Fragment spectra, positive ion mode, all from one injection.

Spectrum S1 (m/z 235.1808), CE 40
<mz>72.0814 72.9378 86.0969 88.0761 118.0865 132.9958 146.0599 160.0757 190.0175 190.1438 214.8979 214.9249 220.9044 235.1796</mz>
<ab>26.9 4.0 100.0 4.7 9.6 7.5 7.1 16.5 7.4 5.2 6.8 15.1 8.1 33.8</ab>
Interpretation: Ion C14H23N2O+, likely [M+H]+ of C14H22N2O; structure open. Likely class: Carboxylic acids and derivatives. Confidence 0.89. The spectrum may be mixed. Retention 179 s.
Assigned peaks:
- 72.0814 C4H10N+
- 86.0969 C5H12N+
- 88.0761 C4H10NO+
- 235.1796 C14H23N2O+ (precursor)

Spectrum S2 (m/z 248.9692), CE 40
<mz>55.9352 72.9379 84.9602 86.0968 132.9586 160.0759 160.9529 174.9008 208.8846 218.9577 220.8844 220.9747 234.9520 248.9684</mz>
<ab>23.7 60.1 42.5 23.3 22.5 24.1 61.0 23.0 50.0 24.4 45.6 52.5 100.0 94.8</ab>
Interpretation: Likely inorganic or metal-containing ion. Confidence 0.80. The spectrum may be mixed. Retention 180 s.

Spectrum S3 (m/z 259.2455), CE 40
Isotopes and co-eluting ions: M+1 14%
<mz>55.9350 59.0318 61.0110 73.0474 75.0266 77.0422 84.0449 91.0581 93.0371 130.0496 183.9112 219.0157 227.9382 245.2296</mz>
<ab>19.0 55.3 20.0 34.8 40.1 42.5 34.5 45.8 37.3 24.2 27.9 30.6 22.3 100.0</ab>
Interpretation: No formula scored well. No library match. Retention 178 s.

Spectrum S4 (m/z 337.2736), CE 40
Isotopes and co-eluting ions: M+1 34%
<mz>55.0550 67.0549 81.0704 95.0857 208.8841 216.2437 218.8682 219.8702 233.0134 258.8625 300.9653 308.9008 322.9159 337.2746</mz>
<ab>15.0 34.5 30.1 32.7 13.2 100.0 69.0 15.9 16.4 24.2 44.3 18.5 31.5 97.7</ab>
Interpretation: Tentative composition C21H37O3+. A better scan would help confirm this. Retention 179 s.

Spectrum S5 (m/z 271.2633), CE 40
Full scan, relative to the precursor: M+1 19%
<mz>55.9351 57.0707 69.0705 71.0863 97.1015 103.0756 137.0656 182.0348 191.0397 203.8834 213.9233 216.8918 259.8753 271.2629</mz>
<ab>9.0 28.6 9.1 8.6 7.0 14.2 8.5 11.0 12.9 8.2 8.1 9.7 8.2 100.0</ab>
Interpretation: Ion C17H35O2+, likely [M+H]+ of C17H34O2; structure open. Retention 176 s.

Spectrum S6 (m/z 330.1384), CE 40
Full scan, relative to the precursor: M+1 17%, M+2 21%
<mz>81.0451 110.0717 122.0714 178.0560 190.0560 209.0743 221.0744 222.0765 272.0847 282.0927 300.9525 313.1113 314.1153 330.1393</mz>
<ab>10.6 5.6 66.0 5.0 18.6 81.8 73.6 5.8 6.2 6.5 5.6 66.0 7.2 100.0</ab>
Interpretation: Formula candidates: C16H20N5OS+, score 0.51. If right, neutral C16H19N5OS, [M+H]+. If C16H20N5OS+: assigned ions: 313.1113 C16H17N4OS+, 221.0744 C11H13N2OS+, 209.0743 C10H13N2OS+, 122.0714 C6H8N3+, 110.0717 C5H8N3+, 81.0451 C4H5N2+. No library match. Retention 178 s.

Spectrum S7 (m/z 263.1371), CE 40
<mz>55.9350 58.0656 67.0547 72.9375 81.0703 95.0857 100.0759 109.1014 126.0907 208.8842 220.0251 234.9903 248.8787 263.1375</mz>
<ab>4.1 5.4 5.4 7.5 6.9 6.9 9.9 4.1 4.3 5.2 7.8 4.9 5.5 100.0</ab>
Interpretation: Composition C12H20N2NaO3+; not identified further. This ion alone may not settle the call. The spectrum may be mixed. Retention 176 s.

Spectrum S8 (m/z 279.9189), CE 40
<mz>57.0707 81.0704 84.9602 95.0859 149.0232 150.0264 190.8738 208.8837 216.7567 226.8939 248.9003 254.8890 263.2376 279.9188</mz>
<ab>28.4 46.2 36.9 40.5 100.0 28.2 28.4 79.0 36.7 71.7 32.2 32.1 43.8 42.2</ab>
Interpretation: Fragments with one fitting formula: 57.0707 C4H9+. No formula scored well. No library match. The spectrum may be mixed. Retention 178 s.

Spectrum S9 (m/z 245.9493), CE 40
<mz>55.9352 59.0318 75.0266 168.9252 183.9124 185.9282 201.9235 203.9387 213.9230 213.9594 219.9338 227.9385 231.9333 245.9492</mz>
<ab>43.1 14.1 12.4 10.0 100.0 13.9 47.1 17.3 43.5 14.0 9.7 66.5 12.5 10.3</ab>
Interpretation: Likely inorganic or metal-containing ion. Confidence 0.80. The spectrum may be mixed. Retention 180 s.

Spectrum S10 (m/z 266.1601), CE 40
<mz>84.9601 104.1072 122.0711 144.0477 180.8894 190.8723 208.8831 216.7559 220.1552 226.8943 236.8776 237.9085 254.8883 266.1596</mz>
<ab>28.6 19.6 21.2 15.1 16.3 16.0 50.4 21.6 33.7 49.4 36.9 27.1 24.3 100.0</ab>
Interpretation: Tentative composition C11H24NO6+. This spectrum alone may not be enough to confirm it. Much of the strong signal is not assigned to this ion. The spectrum may be mixed. Retention 179 s.

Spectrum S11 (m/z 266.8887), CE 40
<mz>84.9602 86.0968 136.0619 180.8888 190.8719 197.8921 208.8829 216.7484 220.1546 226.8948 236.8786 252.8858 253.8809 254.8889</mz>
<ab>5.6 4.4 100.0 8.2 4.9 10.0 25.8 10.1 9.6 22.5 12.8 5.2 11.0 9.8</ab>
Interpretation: Likely inorganic or metal-containing ion. Confidence 0.80. The spectrum may be mixed. Retention 178 s.

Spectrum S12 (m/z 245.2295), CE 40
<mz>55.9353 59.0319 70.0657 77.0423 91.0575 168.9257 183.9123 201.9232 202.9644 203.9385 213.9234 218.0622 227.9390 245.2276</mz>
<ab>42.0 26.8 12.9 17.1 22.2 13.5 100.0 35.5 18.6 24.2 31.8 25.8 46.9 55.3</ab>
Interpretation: No formula scored well. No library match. The spectrum may be mixed. Retention 177 s.

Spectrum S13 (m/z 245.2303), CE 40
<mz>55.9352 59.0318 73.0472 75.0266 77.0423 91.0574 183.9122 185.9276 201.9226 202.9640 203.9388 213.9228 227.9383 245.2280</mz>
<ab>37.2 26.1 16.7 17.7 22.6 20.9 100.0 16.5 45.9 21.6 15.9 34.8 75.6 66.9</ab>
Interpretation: No formula scored well. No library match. The spectrum may be mixed. Retention 176 s.

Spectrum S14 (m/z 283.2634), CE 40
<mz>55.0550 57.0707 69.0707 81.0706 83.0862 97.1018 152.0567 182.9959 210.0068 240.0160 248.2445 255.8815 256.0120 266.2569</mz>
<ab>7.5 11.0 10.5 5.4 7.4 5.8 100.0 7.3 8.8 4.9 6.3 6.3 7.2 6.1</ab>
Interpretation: Tentative composition C18H35O2+. This spectrum alone may not be enough to confirm it. Much of the strong signal is not assigned to this ion. The spectrum may be mixed. Retention 178 s.

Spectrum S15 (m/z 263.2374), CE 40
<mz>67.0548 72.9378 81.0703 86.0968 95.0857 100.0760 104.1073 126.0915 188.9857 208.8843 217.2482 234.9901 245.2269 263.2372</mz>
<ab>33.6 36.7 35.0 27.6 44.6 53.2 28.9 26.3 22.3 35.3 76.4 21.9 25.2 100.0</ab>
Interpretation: Mass differences fit H2O to 245.2269. Fragments with one fitting formula: 95.0857 C7H11+, 81.0703 C6H9+, 67.0548 C5H7+. No formula scored well. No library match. The spectrum may be mixed. Retention 178 s.

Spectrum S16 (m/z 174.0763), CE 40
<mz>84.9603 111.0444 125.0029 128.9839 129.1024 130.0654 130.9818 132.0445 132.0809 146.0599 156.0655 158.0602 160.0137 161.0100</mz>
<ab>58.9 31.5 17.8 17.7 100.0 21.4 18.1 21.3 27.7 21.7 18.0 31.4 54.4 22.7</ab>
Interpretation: Tentative composition C7H12NO4+. This ion alone may not settle the call. Much of the strong signal is not assigned to this ion. The spectrum may be mixed. Retention 176 s.

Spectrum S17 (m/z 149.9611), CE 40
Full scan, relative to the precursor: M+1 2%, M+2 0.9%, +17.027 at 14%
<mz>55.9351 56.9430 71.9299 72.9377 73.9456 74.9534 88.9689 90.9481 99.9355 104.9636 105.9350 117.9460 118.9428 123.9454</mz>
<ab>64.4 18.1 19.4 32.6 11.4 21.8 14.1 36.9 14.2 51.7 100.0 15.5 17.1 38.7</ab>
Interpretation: Likely inorganic or metal-containing ion. Confidence 0.80. Retention 178 s.

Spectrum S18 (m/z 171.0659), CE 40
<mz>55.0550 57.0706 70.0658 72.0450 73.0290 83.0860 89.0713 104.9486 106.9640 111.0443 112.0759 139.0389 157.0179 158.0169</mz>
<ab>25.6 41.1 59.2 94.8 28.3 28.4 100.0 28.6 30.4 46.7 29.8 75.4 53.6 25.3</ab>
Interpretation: Mass differences fit CH4O to 139.0389, C2H4O2 to 111.0443. Fragments with one fitting formula: 111.0443 C6H7O2+, 89.0713 C3H9N2O+, 83.0860 C6H11+, 73.0290 C3H5O2+, 57.0706 C4H9+, 55.0550 C4H7+. No formula scored well. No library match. The spectrum may be mixed. Retention 178 s.

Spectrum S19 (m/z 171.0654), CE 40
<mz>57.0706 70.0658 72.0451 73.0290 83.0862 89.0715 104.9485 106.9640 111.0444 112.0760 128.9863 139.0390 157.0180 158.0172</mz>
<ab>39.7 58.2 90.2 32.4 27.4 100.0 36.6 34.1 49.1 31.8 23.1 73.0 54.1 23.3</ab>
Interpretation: Mass differences fit CH4O to 139.0390, C2H4O2 to 111.0444. Fragments with one fitting formula: 111.0444 C6H7O2+, 89.0715 C3H9N2O+, 83.0862 C6H11+, 73.0290 C3H5O2+, 57.0706 C4H9+. No formula scored well. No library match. The spectrum may be mixed. Retention 180 s.

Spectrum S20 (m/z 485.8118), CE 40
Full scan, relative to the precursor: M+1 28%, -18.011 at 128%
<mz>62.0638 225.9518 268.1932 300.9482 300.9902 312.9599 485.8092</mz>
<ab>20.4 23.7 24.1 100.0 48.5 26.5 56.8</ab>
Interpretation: Likely inorganic or metal-containing ion. A better scan would help confirm this. Confidence 0.78. Retention 176 s.

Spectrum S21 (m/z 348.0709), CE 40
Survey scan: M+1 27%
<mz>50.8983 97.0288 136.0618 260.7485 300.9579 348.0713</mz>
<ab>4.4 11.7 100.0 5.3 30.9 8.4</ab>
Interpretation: [M+H]+ of C10H14N5O7P; a weak lead is adenosine 5'-monophosphate, Nc1ncnc2c1ncn2C1OC(COP(=O)(O)O)C(O)C1O or something close to it. Confidence 0.52. Retention 179 s.
Assigned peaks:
- 97.0288 C5H5O2+
- 348.0713 C10H15N5O7P+ (precursor)
Chance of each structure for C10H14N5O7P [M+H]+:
- adenosine 5'-monophosphate, Nc1ncnc2c1ncn2C1OC(COP(=O)(O)O)C(O)C1O: 0.48
- something else: 0.52

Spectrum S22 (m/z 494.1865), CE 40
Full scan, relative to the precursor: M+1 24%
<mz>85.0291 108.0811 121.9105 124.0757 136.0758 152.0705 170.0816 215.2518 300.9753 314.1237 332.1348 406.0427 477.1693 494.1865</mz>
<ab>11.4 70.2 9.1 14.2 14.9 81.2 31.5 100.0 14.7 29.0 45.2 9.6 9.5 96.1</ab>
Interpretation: Ion C20H32NO13+, likely [M+H]+ of C20H31NO13; structure open. Likely class: Pyridines and derivatives. Confidence 0.93. Retention 179 s.
Assigned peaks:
- 85.0291 C4H5O2+
- 108.0811 C7H10N+
- 124.0757 C7H10NO+
- 136.0758 C8H10NO+
- 152.0705 C8H10NO2+
- 170.0816 C8H12NO3+
- 314.1237 C14H20NO7+
- 332.1348 C14H22NO8+
- 494.1865 C20H32NO13+ (precursor)
Chance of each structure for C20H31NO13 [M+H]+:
- Cc1ncc(COC2OC(CO)C(OC3OC(CO)C(O)C(O)C3O)C(O)C2O)c(CO)c1O: 0.10
- Cc1ncc(COC2(COC3(CO)OC(CO)C(O)C3O)OC(CO)C(O)C2O)c(CO)c1O: 0.06
- Cc1ncc(CO)c(COC2OC(COC3OC(CO)C(O)C(O)C3O)C(O)C(O)C2O)c1O: 0.05
- Cc1ncc(COC2OC(CO)C(O)C(O)C2O)c(COC2OC(CO)C(O)C(O)C2O)c1O (in silico): 0.05
- something else: 0.74

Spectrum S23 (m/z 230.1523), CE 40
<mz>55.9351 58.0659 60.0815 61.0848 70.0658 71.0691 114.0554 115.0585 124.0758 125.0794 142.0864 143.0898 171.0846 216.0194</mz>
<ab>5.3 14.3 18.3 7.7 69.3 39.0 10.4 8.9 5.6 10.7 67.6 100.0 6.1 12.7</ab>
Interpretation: Fragments with one fitting formula: 114.0554 C5H8NO2+, 70.0658 C4H8N+, 60.0815 C3H10N+, 58.0659 C3H8N+. Commonly read as 70.0658 (proline immonium), though other structures fit. No formula scored well. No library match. The spectrum may be mixed. Retention 176 s.

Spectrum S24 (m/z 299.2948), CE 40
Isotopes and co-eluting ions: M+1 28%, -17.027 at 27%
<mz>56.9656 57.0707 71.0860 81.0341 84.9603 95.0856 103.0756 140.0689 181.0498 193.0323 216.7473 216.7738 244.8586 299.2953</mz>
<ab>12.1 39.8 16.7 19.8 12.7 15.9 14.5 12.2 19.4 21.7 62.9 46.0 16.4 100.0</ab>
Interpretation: Tentative composition C19H39O2+. Retention 179 s.

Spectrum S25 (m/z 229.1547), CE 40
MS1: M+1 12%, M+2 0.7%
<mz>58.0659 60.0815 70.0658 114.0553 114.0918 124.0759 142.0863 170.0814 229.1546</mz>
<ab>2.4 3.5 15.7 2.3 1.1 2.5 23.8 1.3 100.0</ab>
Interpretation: [M]+ of C11H21N2O3, probably Tmap, CC(C(=O)N1CCCC1C(=O)[O-])[N+](C)(C)C. Confidence 0.71. Retention 180 s.
Assigned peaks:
- 58.0659 C3H8N+
- 60.0815 C3H10N+ protonated trimethylamine
- 70.0658 C4H8N+ pyrrolinium (proline/pyrrolidine immonium)
- 114.0553 C5H8NO2+
- 114.0918 C6H12NO+
- 124.0759 C7H10NO+
- 142.0863 C7H12NO2+
- 170.0814 C8H12NO3+
- 229.1546 C11H21N2O3+ (precursor)
Chance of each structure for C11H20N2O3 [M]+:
- Tmap, CC(C(=O)N1CCCC1C(=O)[O-])[N+](C)(C)C: 0.71
- something else: 0.29

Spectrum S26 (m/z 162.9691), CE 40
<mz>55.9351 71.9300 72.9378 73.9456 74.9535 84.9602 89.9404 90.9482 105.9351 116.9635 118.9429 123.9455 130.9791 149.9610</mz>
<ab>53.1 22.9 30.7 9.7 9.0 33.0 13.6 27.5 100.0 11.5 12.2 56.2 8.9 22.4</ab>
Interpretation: Likely inorganic or metal-containing ion. Confidence 0.80. The spectrum may be mixed. Retention 179 s.

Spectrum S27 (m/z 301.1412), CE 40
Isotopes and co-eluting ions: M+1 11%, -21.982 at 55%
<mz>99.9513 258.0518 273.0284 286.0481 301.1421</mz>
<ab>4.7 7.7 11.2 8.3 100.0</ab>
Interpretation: Composition C16H22NaO4+; not identified further. This ion alone may not settle the call. Retention 176 s.

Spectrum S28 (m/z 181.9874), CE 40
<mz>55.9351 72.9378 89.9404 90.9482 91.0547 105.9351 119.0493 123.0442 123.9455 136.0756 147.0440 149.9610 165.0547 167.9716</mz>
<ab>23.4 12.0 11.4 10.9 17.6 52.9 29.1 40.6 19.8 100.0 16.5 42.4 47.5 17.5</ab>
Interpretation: Likely inorganic or metal-containing ion. Confidence 0.80. The spectrum may be mixed. Retention 178 s.

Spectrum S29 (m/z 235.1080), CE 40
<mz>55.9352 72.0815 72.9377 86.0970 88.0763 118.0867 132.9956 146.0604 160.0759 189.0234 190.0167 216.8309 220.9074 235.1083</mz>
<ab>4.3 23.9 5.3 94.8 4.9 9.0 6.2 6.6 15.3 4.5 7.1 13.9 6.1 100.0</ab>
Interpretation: Ion C12H15N2O3+, likely [M+H]+ of C12H14N2O3; structure open. The spectrum may be mixed. Retention 176 s.

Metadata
Sample origin: Triticum aestivum
Acquired on: Thermo Q Exactive HF-X Orbitrap
Strain: Zhoumai 22
Extract: 80% methanol
Method: positive polarity, C18
Material: grain
Sample metadata: sample source: wheat grains; cultivar: ZM22
Project: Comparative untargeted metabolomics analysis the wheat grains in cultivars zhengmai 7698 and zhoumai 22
